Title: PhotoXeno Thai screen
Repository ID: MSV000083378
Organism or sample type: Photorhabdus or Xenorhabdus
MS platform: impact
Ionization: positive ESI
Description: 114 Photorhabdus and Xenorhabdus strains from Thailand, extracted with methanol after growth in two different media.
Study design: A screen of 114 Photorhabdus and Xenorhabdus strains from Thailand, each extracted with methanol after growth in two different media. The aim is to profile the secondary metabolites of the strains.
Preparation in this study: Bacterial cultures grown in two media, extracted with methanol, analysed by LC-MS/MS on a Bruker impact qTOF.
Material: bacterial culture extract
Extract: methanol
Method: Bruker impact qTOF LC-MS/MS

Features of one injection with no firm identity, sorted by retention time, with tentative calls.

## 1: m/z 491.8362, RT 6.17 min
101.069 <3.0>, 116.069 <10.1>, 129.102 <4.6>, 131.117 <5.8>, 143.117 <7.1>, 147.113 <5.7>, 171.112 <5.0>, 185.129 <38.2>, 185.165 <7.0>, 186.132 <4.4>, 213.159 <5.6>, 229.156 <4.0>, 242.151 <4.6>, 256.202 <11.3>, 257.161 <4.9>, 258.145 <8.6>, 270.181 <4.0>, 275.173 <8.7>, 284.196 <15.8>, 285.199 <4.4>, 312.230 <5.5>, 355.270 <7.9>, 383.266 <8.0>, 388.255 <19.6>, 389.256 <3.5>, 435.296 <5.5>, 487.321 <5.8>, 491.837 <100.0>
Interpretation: Small ions: 116.069 C5H10NO2+, 101.069 C4H9N2O+.

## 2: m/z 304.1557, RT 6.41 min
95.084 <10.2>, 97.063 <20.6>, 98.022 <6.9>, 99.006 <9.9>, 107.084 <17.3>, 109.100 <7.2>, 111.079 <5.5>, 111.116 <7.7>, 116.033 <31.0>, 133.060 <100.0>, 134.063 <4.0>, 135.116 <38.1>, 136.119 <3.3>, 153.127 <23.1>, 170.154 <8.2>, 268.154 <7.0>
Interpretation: Small ions: 116.033 C4H6NO3+, 111.116 C8H15+.

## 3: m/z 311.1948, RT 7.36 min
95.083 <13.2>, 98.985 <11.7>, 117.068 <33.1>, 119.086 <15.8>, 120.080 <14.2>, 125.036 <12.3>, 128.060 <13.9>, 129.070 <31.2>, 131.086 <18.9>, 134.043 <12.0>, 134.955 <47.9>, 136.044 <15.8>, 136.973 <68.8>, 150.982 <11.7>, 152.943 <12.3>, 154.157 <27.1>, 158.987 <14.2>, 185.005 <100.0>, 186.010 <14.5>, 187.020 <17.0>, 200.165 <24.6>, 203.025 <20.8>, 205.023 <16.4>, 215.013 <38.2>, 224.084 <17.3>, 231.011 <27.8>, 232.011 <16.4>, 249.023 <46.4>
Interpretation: Small ions: 154.157 C10H20N+.
